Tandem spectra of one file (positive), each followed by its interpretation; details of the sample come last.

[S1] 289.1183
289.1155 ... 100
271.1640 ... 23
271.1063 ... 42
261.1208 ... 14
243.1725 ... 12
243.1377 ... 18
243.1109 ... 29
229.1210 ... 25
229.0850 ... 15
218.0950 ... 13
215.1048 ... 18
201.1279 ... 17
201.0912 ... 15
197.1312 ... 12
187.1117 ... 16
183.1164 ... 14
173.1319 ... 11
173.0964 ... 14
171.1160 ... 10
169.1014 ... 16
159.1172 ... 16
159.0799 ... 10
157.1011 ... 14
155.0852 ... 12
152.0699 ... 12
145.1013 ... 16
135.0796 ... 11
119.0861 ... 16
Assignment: Fragments with one fitting formula: 169.1014 C13H13+, 159.1172 C12H15+, 145.1013 C11H13+, 119.0861 C9H11+. Formula: undetermined. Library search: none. Observed at 7.0 min.

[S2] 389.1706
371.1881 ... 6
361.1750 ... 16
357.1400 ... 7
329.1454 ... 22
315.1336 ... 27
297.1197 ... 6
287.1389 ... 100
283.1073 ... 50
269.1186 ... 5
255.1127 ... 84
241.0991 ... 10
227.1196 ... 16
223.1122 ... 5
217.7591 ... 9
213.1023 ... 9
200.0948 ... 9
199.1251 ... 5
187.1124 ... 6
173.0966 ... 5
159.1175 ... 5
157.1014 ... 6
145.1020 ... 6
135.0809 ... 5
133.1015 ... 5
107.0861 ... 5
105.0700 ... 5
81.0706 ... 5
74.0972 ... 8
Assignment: Ion C20H25N2O6+, likely [M+H]+ of C20H24N2O6; structure open. Observed at 7.1 min.
Annotated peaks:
- 74.0972: C4H12N+
- 81.0706: C6H9+
- 105.0700: C8H9+
- 107.0861: C8H11+
- 133.1015: C10H13+
- 135.0809: C9H11O+
- 145.1020: C11H13+
- 157.1014: C12H13+
- 159.1175: C12H15+
- 173.0966: C12H13O+
- 187.1124: C13H15O+
- 213.1023: C13H13N2O+ loss of C7H12O5
- 223.1122: C16H15O+ loss of C4H10N2O5
- 255.1127: C15H15N2O2+ loss of C5H10O4
- 269.1186: C17H17O3+ loss of C3H8N2O3
- 287.1389: C16H19N2O3+ loss of C4H6O3

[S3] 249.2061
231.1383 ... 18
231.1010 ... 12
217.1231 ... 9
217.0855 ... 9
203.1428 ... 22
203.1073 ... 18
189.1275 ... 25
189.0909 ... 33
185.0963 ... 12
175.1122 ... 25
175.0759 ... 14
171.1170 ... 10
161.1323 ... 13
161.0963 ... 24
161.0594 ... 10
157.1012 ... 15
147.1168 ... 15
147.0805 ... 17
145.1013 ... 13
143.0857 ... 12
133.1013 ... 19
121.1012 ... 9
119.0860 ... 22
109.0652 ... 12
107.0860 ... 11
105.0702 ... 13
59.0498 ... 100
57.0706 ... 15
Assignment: Ion C13H29O4+, likely [M+H]+ of C13H28O4; structure open. Observed at 7.2 min.

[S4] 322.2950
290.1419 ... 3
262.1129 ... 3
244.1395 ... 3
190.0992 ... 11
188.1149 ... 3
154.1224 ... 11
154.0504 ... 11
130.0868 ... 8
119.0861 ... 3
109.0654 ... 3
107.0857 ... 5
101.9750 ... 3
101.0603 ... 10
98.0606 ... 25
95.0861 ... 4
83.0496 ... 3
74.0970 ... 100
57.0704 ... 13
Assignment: Fragments with one fitting formula: 101.0603 C5H9O2+, 98.0606 C5H8NO+, 74.0970 C4H12N+, 57.0704 C4H9+. Formula: undetermined. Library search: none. Observed at 7.2 min.

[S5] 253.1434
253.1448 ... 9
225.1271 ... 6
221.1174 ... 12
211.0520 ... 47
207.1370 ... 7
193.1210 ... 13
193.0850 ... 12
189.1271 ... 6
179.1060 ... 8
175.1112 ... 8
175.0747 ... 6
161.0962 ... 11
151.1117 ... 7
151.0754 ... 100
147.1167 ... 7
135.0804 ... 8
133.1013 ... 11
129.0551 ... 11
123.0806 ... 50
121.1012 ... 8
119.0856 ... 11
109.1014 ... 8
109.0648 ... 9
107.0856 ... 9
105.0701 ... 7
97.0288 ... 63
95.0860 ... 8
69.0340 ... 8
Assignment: Ion C14H21O4+, likely [M+H]+ of C14H20O4; structure open. Observed at 7.3 min.
Annotated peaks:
- 69.0340: C4H5O+ loss of C10H16O3
- 95.0860: C7H11+ loss of C7H10O4
- 97.0288: C5H5O2+ loss of C9H16O2
- 105.0701: C8H9+ loss of C6H12O4
- 107.0856: C8H11+ loss of C6H10O4
- 109.0648: C7H9O+ loss of C7H12O3
- 109.1014: C8H13+ loss of C6H8O4
- 119.0856: C9H11+ loss of C5H10O4
- 121.1012: C9H13+ loss of C5H8O4
- 123.0806: C8H11O+ loss of C6H10O3
- 129.0551: C6H9O3+ loss of C8H12O
- 133.1013: C10H13+ loss of C4H8O4
- 135.0804: C9H11O+ loss of C5H10O3
- 147.1167: C11H15+ loss of C3H6O4
- 151.0754: C9H11O2+ loss of C5H10O2
- 151.1117: C10H15O+ loss of C4H6O3
- 161.0962: C11H13O+ loss of C3H8O3
- 189.1271: C13H17O+ loss of CH2O2 + H2O
- 221.1174: C13H17O3+ loss of CH4O
- 253.1448: C14H21O4+ precursor

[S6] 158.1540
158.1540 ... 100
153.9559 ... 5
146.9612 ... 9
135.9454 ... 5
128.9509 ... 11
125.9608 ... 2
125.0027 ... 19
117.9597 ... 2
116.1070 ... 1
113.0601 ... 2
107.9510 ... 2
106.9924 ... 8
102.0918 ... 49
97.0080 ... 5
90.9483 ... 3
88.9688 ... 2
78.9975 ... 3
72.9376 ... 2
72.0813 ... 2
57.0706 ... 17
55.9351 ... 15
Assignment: Ion C9H20NO+, likely [M+H]+ of C9H19NO; structure open. Observed at 7.4 min.

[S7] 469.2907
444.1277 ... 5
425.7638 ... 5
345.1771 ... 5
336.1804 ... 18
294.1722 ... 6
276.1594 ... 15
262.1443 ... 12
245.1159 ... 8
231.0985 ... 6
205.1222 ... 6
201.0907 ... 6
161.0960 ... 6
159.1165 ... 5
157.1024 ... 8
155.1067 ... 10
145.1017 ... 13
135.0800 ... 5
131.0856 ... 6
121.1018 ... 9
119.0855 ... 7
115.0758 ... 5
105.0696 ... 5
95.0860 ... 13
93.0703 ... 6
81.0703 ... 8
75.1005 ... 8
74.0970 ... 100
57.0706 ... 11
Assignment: Fragments with one fitting formula: 155.1067 C9H15O2+, 145.1017 C11H13+, 131.0856 C10H11+, 121.1018 C9H13+, 119.0855 C9H11+, 115.0758 C6H11O2+, 95.0860 C7H11+, 93.0703 C7H9+, 81.0703 C6H9+, 74.0970 C4H12N+. Formula: undetermined. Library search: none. Observed at 7.4 min.

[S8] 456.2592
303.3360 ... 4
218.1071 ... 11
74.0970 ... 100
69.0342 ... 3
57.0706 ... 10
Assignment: Tentative composition C23H38NO8+. This ion alone may not settle the call. Observed at 7.4 min.
Annotated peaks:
- 57.0706: C4H9+
- 74.0970: C4H12N+

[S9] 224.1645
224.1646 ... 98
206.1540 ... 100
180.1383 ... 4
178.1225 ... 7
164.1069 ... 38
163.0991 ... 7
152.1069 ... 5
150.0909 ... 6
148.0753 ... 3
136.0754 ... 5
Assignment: Ion C13H22NO2+, likely [M+H]+ of C13H21NO2; structure open. Observed at 7.5 min.
Annotated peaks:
- 136.0754: C8H10NO+ loss of C5H12O
- 150.0909: C9H12NO+ loss of C4H10O
- 152.1069: C9H14NO+ loss of C4H8O
- 164.1069: C10H14NO+ loss of C3H8O
- 178.1225: C11H16NO+ loss of C2H6O
- 206.1540: C13H20NO+ loss of H2O
- 224.1646: C13H22NO2+ precursor

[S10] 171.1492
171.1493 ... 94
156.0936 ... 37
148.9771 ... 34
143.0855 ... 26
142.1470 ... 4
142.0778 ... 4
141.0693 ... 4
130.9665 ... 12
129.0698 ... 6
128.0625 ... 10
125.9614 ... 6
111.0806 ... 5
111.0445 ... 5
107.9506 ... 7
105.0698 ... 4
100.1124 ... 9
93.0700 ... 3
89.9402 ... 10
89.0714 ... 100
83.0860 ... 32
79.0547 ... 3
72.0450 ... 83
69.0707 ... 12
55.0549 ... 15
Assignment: Tentatively 3-Cyclohexyl-1,1-dimethylurea, CN(C)C(=O)NC1CCCCC1 (C9H18N2O, [M+H]+). Observed at 7.5 min.
Chance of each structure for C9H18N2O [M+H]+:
- 3-Cyclohexyl-1,1-dimethylurea, CN(C)C(=O)NC1CCCCC1, p=0.54
- none of these, p=0.46
Annotated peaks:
- 55.0549: C4H7+ loss of C5H12N2O
- 69.0707: C5H9+ loss of C4H10N2O
- 72.0450: C3H6NO+ loss of C6H13N
- 83.0860: C6H11+ loss of C3H8N2O
- 89.0714: C3H9N2O+ loss of C6H10
- 100.1124: C6H14N+ loss of C3H5NO
- 111.0806: C7H11O+ loss of C2H8N2
- 171.1493: C9H19N2O+ precursor

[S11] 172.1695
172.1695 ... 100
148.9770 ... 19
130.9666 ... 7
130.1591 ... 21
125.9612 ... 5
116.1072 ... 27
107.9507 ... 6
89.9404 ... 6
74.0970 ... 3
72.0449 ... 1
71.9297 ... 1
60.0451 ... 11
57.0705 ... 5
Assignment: Tentatively N,N-Dibutylacetamide, CCCCN(CCCC)C(C)=O (C10H21NO, [M+H]+). Class: Carboxylic acids and derivatives. Observed at 7.5 min.
Chance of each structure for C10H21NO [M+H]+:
- N,N-Dibutylacetamide, CCCCN(CCCC)C(C)=O, p=0.67
- none of these, p=0.33
Annotated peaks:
- 57.0705: C4H9+ loss of C6H13NO
- 60.0451: C2H6NO+ loss of C8H16
- 72.0449: C3H6NO+ loss of C7H16
- 74.0970: C4H12N+ loss of C6H10O
- 116.1072: C6H14NO+ loss of C4H8
- 130.1591: C8H20N+ loss of C2H2O
- 172.1695: C10H22NO+ precursor

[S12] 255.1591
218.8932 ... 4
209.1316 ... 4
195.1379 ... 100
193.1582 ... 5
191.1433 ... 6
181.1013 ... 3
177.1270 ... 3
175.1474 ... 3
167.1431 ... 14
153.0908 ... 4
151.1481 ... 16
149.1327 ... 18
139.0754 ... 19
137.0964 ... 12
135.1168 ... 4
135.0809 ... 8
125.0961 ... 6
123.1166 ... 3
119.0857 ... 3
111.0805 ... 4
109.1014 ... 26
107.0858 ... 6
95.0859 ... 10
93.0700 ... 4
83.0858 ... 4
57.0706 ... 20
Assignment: Ion C14H23O4+, likely [M+H]+ of C14H22O4; structure open. Observed at 7.7 min.
Annotated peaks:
- 57.0706: C4H9+ loss of C10H14O4
- 95.0859: C7H11+ loss of C7H12O4
- 107.0858: C8H11+ loss of C6H12O4
- 109.1014: C8H13+ loss of C6H10O4
- 125.0961: C8H13O+ loss of C6H10O3
- 135.0809: C9H11O+ loss of C5H12O3
- 137.0964: C9H13O+ loss of C5H10O3
- 139.0754: C8H11O2+ loss of C6H12O2
- 149.1327: C11H17+ loss of C3H6O4
- 151.1481: C11H19+ loss of C3H4O4
- 153.0908: C9H13O2+ loss of C5H10O2
- 167.1431: C11H19O+ loss of C3H4O3
- 191.1433: C13H19O+ loss of CH2O2 + H2O
- 195.1379: C12H19O2+ loss of C2H4O2

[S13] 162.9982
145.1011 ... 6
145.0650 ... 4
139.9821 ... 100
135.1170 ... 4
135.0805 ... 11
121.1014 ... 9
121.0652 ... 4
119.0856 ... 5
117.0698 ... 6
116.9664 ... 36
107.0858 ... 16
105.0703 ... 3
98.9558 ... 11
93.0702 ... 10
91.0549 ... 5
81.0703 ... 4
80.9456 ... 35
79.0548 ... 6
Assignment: Likely inorganic or metal-containing ion. A better scan would help confirm this. Observed at 7.7 min.

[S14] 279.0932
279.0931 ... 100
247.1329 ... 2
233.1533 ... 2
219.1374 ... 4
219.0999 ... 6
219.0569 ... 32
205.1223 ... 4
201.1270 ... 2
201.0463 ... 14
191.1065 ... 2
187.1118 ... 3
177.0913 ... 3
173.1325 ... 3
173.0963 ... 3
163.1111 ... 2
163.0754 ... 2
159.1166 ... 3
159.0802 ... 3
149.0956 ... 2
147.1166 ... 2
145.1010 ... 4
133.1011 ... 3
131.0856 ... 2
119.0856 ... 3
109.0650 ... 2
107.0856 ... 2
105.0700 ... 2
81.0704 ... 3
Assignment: Tentative composition C18H16OP+. A better scan would help confirm this. Observed at 7.8 min.

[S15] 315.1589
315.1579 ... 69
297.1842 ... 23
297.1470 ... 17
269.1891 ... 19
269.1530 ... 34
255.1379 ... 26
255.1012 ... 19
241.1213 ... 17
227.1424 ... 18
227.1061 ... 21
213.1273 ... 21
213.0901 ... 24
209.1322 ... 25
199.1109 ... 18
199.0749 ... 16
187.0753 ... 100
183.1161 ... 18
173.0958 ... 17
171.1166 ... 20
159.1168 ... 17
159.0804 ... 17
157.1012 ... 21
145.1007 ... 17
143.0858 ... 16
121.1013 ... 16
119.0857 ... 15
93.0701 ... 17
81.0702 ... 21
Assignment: Precursor loses C2H4O2 to 255.1379, C5H8O4 to 183.1161. Fragments with one fitting formula: 157.1012 C12H13+, 143.0858 C11H11+, 121.1013 C9H13+, 119.0857 C9H11+, 93.0701 C7H9+, 81.0702 C6H9+. Formula: undetermined. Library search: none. Observed at 7.8 min.

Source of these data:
Source given for the study: environmental samples
Acquired on: Q Exactive HF
Preparation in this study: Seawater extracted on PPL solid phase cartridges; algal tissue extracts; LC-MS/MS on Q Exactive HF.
Setting: kelp forest site 2
Extract: PPL solid phase extraction
Water position: Mid_water
Material: seawater dissolved organic matter
Dataset: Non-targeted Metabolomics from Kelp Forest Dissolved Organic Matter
